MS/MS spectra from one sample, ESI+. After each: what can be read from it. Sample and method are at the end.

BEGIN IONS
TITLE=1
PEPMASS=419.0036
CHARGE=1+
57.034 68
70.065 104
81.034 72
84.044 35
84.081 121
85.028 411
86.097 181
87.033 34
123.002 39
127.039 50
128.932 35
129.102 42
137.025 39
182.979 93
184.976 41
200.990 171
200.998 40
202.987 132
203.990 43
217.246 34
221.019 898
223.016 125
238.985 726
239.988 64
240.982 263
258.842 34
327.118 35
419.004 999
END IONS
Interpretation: Small ions: 127.039 C6H7O3+, 86.097 C5H12N+, 85.028 C4H5O2+, 84.081 C5H10N+, 81.034 C5H5O+, 70.065 C4H8N+, 57.034 C3H5O+. Often a marker: 86.097 (leucine or isoleucine immonium); isomers are possible. tR 145 s.

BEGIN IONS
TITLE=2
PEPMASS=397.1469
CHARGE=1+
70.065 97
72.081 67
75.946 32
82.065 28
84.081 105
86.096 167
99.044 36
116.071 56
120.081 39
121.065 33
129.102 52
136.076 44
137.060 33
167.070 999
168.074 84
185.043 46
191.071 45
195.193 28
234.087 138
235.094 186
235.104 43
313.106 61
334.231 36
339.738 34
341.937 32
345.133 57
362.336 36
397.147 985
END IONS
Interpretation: Formula candidates: C15H21N6O7+ (score 0.17, explains 86%). Mass differences fit C6H10O5 to 235.094. Small ions: 129.102 C6H13N2O+, 116.071 C5H10NO2+, 86.096 C5H12N+, 84.081 C5H10N+, 72.081 C4H10N+, 70.065 C4H8N+. Often a marker: 86.096 (leucine or isoleucine immonium); isomers are possible. tR 130 s.

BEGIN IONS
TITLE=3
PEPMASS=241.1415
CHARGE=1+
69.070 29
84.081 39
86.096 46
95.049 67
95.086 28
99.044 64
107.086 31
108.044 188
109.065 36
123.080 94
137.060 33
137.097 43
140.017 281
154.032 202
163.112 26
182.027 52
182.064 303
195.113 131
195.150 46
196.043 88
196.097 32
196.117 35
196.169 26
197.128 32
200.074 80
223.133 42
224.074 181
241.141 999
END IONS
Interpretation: Small ions: 163.112 C11H15O+, 123.080 C8H11O+, 109.065 C7H9O+, 99.044 C5H7O2+, 95.086 C7H11+, 95.049 C6H7O+, 86.096 C5H12N+, 84.081 C5H10N+, 69.070 C5H9+. Often a marker: 86.096 (leucine or isoleucine immonium); isomers are possible. tR 136 s.

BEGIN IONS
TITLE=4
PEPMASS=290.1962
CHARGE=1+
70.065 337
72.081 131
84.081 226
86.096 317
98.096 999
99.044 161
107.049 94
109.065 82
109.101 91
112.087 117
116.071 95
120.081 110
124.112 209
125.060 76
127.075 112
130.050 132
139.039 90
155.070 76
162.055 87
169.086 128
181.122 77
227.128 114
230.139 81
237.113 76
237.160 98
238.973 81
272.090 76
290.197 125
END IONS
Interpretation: Best ion formula, uncertain: C14H28NO5+. A better scan would help confirm this. tR 139 s.
Fragment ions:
  290.197 = C14H28NO5+ precursor
  230.139 = C11H20NO4+
  227.128 = C12H19O4+
  181.122 = C11H17O2+
  155.070 = C8H11O3+
  139.039 = C7H7O3+
  130.050 = C5H8NO3+
  127.075 = C7H11O2+
  125.060 = C7H9O2+
  124.112 = C8H14N+
  120.081 = C8H10N+
  116.071 = C5H10NO2+
  109.101 = C8H13+
  109.065 = C7H9O+
  107.049 = C7H7O+
  99.044 = C5H7O2+
  98.096 = C6H12N+
  86.096 = C5H12N+
  84.081 = C5H10N+
  72.081 = C4H10N+
  70.065 = C4H8N+

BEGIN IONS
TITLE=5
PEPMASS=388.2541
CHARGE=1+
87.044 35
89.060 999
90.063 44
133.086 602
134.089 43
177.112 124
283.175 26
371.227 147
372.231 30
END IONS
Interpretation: [M+NH4]+ of C16H34O9, probably Octaethylene glycol, OCCOCCOCCOCCOCCOCCOCCOCCO. Likely class: Organooxygen compounds. tR 144 s.
Chance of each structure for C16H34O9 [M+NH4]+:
  Octaethylene glycol, OCCOCCOCCOCCOCCOCCOCCOCCO: 0.90
  something else: 0.10
Fragment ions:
  371.227 = C16H35O9+
  177.112 = C8H17O4+ (piece *CCOCCOCCOCCO)
  133.086 = C6H13O3+ (piece *CCOCCOCCO)
  89.060 = C4H9O2+ (piece *CCOCCO)

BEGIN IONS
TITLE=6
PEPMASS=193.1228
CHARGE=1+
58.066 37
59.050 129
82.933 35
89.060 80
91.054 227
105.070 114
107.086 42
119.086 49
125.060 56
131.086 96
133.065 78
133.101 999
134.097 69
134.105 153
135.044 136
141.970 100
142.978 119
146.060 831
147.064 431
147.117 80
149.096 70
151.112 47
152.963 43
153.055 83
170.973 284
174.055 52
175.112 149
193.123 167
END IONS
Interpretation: Ion formula C12H17O2+; adduct and structure open. A better scan would help confirm this. tR 143 s.

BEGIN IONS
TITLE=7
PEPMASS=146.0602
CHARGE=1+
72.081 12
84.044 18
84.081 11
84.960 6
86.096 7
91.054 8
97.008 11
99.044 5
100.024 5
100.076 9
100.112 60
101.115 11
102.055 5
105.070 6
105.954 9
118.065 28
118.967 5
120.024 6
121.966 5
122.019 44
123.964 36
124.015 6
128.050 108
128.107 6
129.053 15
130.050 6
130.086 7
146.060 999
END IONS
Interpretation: Ion formula C9H8NO+; adduct and structure open. tR 145 s.

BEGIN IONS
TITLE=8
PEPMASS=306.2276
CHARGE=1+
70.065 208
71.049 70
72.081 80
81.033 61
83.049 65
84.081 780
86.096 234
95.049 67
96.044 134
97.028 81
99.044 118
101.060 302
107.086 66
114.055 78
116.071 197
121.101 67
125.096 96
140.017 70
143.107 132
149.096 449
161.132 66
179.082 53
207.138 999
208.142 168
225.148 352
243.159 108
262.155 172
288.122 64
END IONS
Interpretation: Best ion formula, uncertain: C15H32NO5+. tR 143 s.
Fragment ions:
  243.159 = C13H23O4+
  225.148 = C13H21O3+
  207.138 = C13H19O2+
  161.132 = C12H17+
  149.096 = C10H13O+
  143.107 = C8H15O2+
  125.096 = C8H13O+
  121.101 = C9H13+
  107.086 = C8H11+
  101.060 = C5H9O2+
  99.044 = C5H7O2+
  97.028 = C5H5O2+
  95.049 = C6H7O+
  83.049 = C5H7O+
  81.033 = C5H5O+
  71.049 = C4H7O+

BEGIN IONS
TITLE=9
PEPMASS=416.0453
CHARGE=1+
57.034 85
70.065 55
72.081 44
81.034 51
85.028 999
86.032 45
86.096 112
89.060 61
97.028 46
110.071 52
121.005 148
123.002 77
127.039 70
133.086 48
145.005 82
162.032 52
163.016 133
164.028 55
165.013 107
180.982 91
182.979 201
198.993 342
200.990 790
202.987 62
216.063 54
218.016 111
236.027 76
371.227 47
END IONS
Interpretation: Tentatively Sucralose, OCC1OC(OC2(CCl)OC(CCl)C(O)C2O)C(O)C(O)C1Cl or a related isomer (C12H19Cl3O8, [M+NH4]+). The selected precursor is its M+2 isotope peak. tR 144 s.

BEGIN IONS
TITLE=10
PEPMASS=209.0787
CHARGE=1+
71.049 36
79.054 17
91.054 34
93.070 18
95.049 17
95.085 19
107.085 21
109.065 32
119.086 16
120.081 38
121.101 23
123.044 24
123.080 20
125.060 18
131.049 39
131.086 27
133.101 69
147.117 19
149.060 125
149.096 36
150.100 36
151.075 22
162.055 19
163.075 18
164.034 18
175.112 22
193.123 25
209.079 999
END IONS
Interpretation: Small ions: 125.060 C7H9O2+, 123.080 C8H11O+, 109.065 C7H9O+, 107.085 C8H11+, 95.085 C7H11+, 95.049 C6H7O+, 93.070 C7H9+, 79.054 C6H7+, 71.049 C4H7O+. tR 145 s.

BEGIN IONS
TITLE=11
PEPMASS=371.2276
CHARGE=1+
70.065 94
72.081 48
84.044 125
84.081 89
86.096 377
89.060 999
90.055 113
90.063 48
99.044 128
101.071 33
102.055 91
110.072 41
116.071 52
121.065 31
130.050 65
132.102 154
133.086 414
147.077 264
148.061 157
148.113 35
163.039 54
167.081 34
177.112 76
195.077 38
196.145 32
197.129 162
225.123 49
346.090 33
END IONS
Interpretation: Small ions: 148.061 C5H10NO4+, 147.077 C5H11N2O3+, 133.086 C6H13O3+, 132.102 C6H14NO2+, 130.050 C5H8NO3+, 116.071 C5H10NO2+, 102.055 C4H8NO2+, 99.044 C5H7O2+, 90.055 C3H8NO2+, 89.060 C4H9O2+, 86.096 C5H12N+, 84.081 C5H10N+, 84.044 C4H6NO+, 70.065 C4H8N+. Often a marker: 133.086 (polyethylene glycol unit), 89.060 (polyethylene glycol unit), 86.096 (leucine or isoleucine immonium); isomers are possible. tR 144 s.

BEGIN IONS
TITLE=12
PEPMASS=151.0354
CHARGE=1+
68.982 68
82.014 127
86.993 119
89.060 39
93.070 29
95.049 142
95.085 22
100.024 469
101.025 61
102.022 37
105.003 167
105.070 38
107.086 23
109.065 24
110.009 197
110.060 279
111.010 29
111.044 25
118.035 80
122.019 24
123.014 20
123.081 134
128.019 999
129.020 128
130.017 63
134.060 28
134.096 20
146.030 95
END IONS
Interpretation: Likely magnesium adduct ion: MgC5H7N2O2+. tR 138 s.

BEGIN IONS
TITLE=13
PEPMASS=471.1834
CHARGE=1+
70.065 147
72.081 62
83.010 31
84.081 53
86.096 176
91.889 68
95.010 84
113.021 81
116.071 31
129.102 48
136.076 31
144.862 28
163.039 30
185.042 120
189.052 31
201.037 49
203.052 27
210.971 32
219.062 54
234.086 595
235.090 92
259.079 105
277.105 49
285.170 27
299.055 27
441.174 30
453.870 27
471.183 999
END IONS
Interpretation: Small ions: 136.076 C8H10NO+, 129.102 C6H13N2O+, 116.071 C5H10NO2+, 86.096 C5H12N+, 84.081 C5H10N+, 72.081 C4H10N+, 70.065 C4H8N+. Often a marker: 86.096 (leucine or isoleucine immonium), 70.065 (proline immonium); isomers are possible. tR 146 s.

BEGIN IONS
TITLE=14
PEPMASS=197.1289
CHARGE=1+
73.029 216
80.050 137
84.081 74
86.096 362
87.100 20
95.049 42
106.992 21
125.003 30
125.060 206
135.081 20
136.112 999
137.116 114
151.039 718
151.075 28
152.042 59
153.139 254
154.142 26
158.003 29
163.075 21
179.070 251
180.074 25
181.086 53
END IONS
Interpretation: Best ion formula, uncertain: C10H17N2O2+. This spectrum alone may not be enough to confirm it. tR 130 s.
Chance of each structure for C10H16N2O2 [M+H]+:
  alpha-Amino-1H-pyrrole-1-hexanoic acid, NC(CCCCn1cccc1)C(=O)O: 0.27
  something else: 0.73
Fragment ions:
  153.139 = C9H17N2+
  136.112 = C9H14N+
  125.060 = C7H9O2+
  95.049 = C6H7O+
  86.096 = C5H12N+
  84.081 = C5H10N+
  80.050 = C5H6N+
  73.029 = C3H5O2+

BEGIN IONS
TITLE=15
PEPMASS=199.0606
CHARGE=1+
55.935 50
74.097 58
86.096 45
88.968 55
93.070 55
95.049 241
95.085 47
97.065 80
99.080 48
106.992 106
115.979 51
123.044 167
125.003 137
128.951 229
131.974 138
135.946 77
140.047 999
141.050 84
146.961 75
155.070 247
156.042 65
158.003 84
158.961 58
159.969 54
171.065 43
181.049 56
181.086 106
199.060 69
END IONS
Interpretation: Tentatively Syringic acid, COc1cc(C(=O)O)cc(OC)c1O or a related isomer (C9H10O5, [M+H]+). tR 137 s.
Chance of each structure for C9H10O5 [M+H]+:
  Syringic acid, COc1cc(C(=O)O)cc(OC)c1O: 0.25
  3-Hydroxy-4,5-dimethoxybenzoic acid, COc1cc(C(=O)O)cc(O)c1OC: 0.12
  something else: 0.63
Fragment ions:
  199.060 = C9H11O5+ precursor
  181.049 = C9H9O4+
  171.065 = C8H11O4+
  155.070 = C8H11O3+
  140.047 = C7H8O3+•
  123.044 = C7H7O2+
  99.080 = C6H11O+
  97.065 = C6H9O+
  95.049 = C6H7O+
  93.070 = C7H9+

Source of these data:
Organism or sample type: Homo sapiens
MS platform: Q Exactive
Clinical group: schizophrenia
Method: positive mode, Q Exactive
Material: stool
Dataset: Schizophrenia and aging study
Tags: Metabolomics, Stool, LC/MS
